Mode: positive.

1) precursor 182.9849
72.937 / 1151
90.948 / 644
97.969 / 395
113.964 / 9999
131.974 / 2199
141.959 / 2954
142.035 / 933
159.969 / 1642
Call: Likely inorganic or metal-containing ion. RT 2.1 min.

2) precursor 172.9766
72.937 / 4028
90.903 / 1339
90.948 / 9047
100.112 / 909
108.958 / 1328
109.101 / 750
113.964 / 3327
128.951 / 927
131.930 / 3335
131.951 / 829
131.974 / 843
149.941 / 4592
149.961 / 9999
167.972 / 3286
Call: Likely inorganic or metal-containing ion. RT 1.0 min.

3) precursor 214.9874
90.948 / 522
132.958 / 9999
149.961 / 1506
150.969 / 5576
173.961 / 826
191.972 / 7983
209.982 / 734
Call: Likely inorganic or metal-containing ion. RT 2.2 min.

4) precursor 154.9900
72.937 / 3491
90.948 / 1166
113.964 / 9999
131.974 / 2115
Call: Likely inorganic or metal-containing ion. RT 1.4 min.

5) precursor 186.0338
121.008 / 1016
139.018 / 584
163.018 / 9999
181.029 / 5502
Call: Likely metal adduct ion. RT 1.6 min.

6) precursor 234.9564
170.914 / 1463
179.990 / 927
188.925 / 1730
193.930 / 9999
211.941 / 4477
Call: Likely inorganic or metal-containing ion. RT 0.7 min.

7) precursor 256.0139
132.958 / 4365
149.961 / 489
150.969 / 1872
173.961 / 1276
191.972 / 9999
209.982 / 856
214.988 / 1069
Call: Likely inorganic or metal-containing ion. RT 1.4 min.

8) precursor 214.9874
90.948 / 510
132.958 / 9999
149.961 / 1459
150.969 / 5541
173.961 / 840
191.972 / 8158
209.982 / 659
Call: Likely inorganic or metal-containing ion. RT 1.2 min.

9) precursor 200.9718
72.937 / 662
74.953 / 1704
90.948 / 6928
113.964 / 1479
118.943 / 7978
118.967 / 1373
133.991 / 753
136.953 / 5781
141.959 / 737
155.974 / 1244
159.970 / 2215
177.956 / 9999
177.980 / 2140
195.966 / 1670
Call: Likely inorganic or metal-containing ion. RT 1.4 min.

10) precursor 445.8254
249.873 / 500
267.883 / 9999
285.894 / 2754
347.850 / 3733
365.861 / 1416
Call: Likely inorganic or metal-containing ion. RT 0.7 min.

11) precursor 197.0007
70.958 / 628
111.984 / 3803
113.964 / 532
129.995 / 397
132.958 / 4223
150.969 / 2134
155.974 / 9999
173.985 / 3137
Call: Likely inorganic or metal-containing ion. RT 1.4 min.

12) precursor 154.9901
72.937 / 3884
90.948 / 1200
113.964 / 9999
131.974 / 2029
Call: Likely inorganic or metal-containing ion. RT 1.0 min.

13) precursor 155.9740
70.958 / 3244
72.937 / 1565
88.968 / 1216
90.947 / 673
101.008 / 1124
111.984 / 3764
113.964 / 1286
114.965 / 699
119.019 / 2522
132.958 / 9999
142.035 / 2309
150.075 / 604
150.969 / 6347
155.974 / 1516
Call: Likely inorganic or metal-containing ion. RT 0.8 min.

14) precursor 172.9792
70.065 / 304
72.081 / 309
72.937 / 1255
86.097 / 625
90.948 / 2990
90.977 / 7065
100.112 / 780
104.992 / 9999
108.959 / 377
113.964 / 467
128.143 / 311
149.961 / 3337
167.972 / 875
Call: Not annotated. RT 0.6 min.

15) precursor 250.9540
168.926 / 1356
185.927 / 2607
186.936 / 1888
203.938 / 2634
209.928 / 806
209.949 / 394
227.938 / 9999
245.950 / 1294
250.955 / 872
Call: Likely inorganic or metal-containing ion. RT 1.7 min.

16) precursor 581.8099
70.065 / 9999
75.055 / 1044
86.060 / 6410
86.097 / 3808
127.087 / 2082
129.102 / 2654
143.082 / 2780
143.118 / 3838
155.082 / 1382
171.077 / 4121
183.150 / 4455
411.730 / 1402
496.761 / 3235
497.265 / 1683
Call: No confident match or formula. RT 0.7 min.

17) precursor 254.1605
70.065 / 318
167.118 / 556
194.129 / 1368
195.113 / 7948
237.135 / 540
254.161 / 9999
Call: Tentatively Verpacamide A, NC(N)=NCCCC1NC(=O)C2CCCN2C1=O or a related isomer (C11H19N5O2, [M+H]+). Class: Carboxylic acids and derivatives. RT 0.7 min.
Fragment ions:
m/z 254.161 precursor
m/z 237.135 C11H17N4O2+ (loss of NH3)
m/z 195.113 C10H15N2O2+ (loss of CH5N3)
m/z 194.129 C10H16N3O+ (loss of CH4N2O)
m/z 167.118 C9H15N2O+ (loss of C2H5N3O)
m/z 70.065 C4H8N+ (loss of C7H12N4O2)
Structure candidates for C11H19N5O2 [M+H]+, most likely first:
Verpacamide A, NC(N)=NCCCC1NC(=O)C2CCCN2C1=O (0.60)
not listed (0.40)

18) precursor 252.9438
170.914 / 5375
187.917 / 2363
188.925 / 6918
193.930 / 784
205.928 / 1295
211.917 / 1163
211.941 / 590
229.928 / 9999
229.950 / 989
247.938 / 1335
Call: Likely inorganic or metal-containing ion. RT 0.7 min.

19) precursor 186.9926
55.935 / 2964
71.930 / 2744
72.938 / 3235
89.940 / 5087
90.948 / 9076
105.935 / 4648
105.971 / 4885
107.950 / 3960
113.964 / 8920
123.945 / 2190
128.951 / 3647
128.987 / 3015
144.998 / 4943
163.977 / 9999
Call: Likely inorganic or metal-containing ion. RT 0.9 min.

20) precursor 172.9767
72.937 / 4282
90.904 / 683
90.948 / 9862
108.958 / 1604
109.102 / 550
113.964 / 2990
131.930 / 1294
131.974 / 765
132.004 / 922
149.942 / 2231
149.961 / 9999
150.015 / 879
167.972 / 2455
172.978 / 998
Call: Likely inorganic or metal-containing ion. RT 1.8 min.

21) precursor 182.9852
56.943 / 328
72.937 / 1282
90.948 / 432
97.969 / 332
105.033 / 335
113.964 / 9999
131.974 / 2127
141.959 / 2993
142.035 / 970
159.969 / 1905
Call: Likely inorganic or metal-containing ion. RT 1.5 min.

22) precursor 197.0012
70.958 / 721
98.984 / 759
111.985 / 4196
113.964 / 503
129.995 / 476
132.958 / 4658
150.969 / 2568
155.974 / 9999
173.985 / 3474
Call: Likely inorganic or metal-containing ion. RT 1.0 min.

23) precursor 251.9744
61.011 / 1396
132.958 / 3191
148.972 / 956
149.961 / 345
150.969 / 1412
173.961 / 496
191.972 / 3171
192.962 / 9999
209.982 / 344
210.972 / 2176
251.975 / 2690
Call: Likely inorganic or metal-containing ion. RT 0.7 min.

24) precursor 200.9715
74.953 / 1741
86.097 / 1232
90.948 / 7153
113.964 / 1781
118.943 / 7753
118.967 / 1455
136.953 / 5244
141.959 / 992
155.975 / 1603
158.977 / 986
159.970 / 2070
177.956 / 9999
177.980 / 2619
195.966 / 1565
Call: Likely inorganic or metal-containing ion. RT 1.8 min.

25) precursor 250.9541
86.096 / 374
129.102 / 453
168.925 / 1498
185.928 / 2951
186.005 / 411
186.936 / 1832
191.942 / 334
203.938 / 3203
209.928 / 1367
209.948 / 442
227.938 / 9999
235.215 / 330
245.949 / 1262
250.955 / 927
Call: Likely inorganic or metal-containing ion. RT 1.2 min.

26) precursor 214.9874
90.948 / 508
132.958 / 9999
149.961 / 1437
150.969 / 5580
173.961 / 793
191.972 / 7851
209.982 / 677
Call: Likely inorganic or metal-containing ion. RT 1.6 min.

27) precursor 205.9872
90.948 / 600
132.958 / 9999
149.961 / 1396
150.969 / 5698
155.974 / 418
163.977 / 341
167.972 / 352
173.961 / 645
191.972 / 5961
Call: Likely inorganic or metal-containing ion. RT 0.8 min.

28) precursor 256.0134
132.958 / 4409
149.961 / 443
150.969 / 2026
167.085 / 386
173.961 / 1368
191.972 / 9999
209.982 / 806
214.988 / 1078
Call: Likely inorganic or metal-containing ion. RT 1.0 min.

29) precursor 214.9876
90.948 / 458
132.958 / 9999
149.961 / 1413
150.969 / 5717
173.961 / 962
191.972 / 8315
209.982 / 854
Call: Likely inorganic or metal-containing ion. RT 0.7 min.

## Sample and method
Organism or sample type: Gordonibacter urolithinfaciens
Acquired on: Q Exactive
Time: 72 h
Method: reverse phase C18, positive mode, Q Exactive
Setting: anaerobic
Extract: methanol-water 1:1
Material: bacterial culture
Medium: PBS 1x enriched with chemical compounds
Data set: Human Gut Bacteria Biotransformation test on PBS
